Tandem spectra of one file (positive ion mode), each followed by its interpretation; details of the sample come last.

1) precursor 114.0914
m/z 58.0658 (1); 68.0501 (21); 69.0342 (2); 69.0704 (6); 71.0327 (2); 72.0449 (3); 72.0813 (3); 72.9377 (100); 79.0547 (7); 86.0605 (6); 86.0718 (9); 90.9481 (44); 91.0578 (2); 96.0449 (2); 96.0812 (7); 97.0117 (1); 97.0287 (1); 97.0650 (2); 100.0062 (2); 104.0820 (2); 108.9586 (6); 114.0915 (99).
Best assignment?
C6H12NO+; most likely C6H11NO as [M+H]+. No structure assigned. RT 7.4 min.

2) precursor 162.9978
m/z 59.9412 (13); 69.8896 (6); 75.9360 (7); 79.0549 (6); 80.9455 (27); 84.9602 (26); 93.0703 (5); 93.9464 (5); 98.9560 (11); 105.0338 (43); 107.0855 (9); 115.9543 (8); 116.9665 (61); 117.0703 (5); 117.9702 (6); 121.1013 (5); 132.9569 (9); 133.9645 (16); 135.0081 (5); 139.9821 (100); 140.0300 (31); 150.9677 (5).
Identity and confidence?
Reads as inorganic or metal-containing ion. A better scan would help confirm this. RT 7.4 min.

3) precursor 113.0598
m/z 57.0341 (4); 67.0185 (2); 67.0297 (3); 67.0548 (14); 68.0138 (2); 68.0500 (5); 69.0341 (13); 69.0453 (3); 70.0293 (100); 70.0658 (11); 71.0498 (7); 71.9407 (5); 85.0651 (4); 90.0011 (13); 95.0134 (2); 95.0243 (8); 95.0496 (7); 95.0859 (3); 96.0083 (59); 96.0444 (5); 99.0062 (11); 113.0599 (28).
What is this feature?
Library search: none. No formula scored well. Losses from the precursor: CH2O2 to 67.0548. By mass alone: 95.0496 C6H7O+, 71.0498 C4H7O+, 70.0293 C3H4NO+, 69.0341 C4H5O+, 67.0548 C5H7+. RT 7.3 min.

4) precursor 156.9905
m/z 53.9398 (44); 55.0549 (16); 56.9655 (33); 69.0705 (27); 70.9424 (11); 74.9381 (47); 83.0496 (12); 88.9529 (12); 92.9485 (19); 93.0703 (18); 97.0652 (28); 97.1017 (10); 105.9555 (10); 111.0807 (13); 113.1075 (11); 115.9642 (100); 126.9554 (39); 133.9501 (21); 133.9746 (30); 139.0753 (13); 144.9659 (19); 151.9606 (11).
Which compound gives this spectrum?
Reads as inorganic or metal-containing ion. RT 7.5 min.

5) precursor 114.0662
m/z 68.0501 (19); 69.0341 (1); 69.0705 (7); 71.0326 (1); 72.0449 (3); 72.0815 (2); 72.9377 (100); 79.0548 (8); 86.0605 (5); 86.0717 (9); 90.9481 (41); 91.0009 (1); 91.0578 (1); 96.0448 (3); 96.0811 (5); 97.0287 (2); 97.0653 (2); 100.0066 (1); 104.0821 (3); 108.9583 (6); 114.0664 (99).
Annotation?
Tentative composition C4H8N3O+. RT 7.4 min.

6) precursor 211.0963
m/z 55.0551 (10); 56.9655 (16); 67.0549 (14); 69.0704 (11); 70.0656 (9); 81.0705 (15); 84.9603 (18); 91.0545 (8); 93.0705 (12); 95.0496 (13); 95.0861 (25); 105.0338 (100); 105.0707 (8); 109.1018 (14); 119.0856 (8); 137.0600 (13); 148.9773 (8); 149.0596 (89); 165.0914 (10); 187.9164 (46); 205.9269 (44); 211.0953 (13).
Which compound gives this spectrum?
C11H15O4+; most likely C11H14O4 as [M+H]+. No structure assigned. RT 7.4 min.
Peak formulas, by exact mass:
  55.0551 C4H7+
  67.0549 C5H7+
  69.0704 C5H9+
  81.0705 C6H9+
  91.0545 C7H7+
  93.0705 C7H9+
  95.0496 C6H7O+
  95.0861 C7H11+
  105.0338 C7H5O+
  105.0707 C8H9+
  109.1018 C8H13+
  119.0856 C9H11+ (loss of C2H4O4)
  137.0600 C8H9O2+ (loss of C3H6O2)
  149.0596 C9H9O2+ (loss of C2H6O2)
  165.0914 C10H13O2+ (loss of CH2O2)
  211.0953 C11H15O4+ precursor
Chance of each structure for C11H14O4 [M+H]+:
  2-(2-Hydroxyethoxy)ethyl benzoate, O=C(OCCOCCO)c1ccccc1: 23%
  CC(C)=CC=C1C(=O)C2OC2C(O)C1O: 4%
  other: 73%

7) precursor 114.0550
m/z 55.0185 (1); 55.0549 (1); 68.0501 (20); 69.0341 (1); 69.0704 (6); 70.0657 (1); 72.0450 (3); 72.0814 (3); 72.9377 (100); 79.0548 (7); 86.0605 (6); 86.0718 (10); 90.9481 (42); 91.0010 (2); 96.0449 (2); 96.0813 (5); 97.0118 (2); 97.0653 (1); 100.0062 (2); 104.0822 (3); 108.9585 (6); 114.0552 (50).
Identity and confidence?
C5H8NO2+; most likely C5H7NO2 as [M+H]+. No structure assigned. RT 7.5 min.

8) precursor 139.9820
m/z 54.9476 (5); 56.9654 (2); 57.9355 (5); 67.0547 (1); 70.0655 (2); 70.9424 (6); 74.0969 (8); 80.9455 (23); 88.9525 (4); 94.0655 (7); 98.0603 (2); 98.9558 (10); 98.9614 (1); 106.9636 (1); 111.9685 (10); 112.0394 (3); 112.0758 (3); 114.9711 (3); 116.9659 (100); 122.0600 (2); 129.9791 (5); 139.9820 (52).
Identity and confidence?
Reads as inorganic or metal-containing ion. RT 7.4 min.

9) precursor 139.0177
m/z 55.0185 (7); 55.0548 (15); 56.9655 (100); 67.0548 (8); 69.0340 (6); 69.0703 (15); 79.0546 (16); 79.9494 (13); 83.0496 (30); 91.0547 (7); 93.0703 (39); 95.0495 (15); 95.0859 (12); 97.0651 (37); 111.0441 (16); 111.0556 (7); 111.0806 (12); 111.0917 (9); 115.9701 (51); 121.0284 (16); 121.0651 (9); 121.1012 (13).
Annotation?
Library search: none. No formula scored well. By mass alone: 55.0548 C4H7+. RT 7.4 min.

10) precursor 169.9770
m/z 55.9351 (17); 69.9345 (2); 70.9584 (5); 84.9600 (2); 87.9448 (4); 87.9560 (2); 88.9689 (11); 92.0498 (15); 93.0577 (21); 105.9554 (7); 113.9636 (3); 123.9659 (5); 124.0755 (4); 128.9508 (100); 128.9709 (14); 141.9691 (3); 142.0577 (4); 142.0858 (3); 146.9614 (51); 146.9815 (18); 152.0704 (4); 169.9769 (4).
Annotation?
Reads as inorganic or metal-containing ion. RT 7.3 min.

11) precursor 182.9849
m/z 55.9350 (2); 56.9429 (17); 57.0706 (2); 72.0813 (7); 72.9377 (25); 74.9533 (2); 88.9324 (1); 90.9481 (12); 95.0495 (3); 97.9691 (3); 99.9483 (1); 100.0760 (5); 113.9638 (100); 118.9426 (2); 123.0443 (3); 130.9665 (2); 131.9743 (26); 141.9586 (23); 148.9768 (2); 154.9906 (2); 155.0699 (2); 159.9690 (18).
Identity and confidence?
Reads as inorganic or metal-containing ion. RT 7.4 min.

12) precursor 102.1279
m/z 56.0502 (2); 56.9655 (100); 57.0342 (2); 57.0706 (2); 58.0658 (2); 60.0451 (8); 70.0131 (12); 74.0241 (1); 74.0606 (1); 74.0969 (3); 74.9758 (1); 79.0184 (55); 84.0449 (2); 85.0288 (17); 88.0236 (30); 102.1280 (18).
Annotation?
Tentative composition C6H16N+. A better scan would help confirm this. Much of the strong signal is not assigned to this ion. RT 7.5 min.

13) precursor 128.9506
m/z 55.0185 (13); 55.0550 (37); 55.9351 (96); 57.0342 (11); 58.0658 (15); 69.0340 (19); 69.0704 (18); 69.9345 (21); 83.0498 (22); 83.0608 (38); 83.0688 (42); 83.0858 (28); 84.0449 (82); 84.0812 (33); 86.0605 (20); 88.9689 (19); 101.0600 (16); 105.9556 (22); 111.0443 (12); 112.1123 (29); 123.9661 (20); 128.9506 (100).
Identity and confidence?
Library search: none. No formula scored well. RT 7.4 min.

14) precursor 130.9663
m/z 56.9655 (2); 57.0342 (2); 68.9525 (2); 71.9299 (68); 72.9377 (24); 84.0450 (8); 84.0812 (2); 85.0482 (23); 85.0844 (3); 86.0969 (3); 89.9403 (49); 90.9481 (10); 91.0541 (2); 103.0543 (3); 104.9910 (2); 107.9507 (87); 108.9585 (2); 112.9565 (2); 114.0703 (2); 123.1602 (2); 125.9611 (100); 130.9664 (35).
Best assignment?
Reads as inorganic or metal-containing ion. RT 7.5 min.

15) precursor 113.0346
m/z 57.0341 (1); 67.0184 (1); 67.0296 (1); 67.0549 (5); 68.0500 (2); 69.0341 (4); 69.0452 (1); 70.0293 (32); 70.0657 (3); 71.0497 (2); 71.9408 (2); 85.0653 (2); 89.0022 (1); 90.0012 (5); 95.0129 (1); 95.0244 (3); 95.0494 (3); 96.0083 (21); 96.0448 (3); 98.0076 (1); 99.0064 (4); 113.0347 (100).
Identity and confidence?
Likely Uracil, O=c1cc[nH]c(=O)[nH]1 (C4H4N2O2, [M+H]+). Likely class: Diazines. RT 7.4 min.
Peak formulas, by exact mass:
  70.0293 C3H4NO+ (loss of HNCO)
  95.0244 C4H3N2O+ (loss of H2O)
  96.0083 C4H2NO2+ (loss of NH3)
  113.0347 C4H5N2O2+ precursor
Chance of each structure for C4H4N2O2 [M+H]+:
  Uracil, O=c1cc[nH]c(=O)[nH]1: 80%
  other: 20%

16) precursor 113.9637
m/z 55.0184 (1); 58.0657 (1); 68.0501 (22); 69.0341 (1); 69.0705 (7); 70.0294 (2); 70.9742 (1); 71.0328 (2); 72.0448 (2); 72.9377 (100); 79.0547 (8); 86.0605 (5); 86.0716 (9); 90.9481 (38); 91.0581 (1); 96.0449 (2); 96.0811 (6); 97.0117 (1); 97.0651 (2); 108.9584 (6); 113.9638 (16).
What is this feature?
Probably not a sample metabolite as such: iron adduct ion, FeC2H4NO+. RT 7.4 min.

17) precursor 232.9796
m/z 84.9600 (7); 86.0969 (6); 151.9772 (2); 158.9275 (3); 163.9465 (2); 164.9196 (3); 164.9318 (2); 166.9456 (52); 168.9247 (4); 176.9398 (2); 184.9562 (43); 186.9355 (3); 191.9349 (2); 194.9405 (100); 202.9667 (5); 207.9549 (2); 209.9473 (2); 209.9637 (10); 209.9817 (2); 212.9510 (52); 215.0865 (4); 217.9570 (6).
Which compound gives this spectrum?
Reads as inorganic or metal-containing ion. RT 7.4 min.

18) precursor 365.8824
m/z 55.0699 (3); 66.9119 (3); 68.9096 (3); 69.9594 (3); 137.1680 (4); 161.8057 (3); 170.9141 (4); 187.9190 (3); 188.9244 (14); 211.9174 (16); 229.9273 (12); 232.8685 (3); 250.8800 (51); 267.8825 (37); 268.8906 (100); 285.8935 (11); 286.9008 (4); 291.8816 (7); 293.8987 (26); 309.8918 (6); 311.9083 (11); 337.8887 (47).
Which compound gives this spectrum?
Reads as inorganic or metal-containing ion. RT 7.4 min.

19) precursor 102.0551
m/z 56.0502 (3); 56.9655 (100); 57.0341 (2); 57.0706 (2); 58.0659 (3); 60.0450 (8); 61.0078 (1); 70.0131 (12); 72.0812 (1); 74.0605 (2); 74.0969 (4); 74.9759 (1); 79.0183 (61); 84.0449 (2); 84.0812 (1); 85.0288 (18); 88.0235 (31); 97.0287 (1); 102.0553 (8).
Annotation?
Tentative composition C4H8NO2+. Much of the strong signal is not assigned to this ion. RT 7.4 min.

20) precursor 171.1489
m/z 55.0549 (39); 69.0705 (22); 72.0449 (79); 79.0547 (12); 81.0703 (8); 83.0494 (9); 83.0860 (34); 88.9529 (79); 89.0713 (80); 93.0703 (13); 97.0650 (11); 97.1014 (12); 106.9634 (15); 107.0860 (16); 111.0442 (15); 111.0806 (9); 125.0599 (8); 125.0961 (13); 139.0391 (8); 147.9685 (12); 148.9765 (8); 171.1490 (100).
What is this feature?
C9H19N2O+; most likely C9H18N2O as [M+H]+. No structure assigned. RT 7.4 min.
Peak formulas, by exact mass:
  55.0549 C4H7+
  69.0705 C5H9+
  72.0449 C3H6NO+ (loss of C6H13N)
  79.0547 C6H7+ (loss of C3H12N2O)
  81.0703 C6H9+ (loss of C3H10N2O)
  83.0494 C5H7O+ (loss of C4H12N2)
  83.0860 C6H11+ (loss of C3H8N2O)
  89.0713 C3H9N2O+ (loss of C6H10)
  93.0703 C7H9+ (loss of C2H10N2O)
  97.0650 C6H9O+ (loss of C3H10N2)
  97.1014 C7H13+ (loss of C2H6N2O)
  107.0860 C8H11+ (loss of CH8N2O)
  111.0806 C7H11O+ (loss of C2H8N2)
  125.0961 C8H13O+ (loss of CH6N2)
  171.1490 C9H19N2O+ precursor
Chance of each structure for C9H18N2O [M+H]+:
  3-Cyclohexyl-1,1-dimethylurea, CN(C)C(=O)NC1CCCCC1: 34%
  other: 66%

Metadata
Organism: Golden Syrian hamster
MS platform: Q Exactive Plus
Preparation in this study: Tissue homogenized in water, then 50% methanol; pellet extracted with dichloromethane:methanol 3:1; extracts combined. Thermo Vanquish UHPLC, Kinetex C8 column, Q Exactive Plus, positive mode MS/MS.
This injection: health: uninfected; material: spleen; method: C8 column, positive mode, Q Exactive Plus; treatment: no antibiotics
Dataset: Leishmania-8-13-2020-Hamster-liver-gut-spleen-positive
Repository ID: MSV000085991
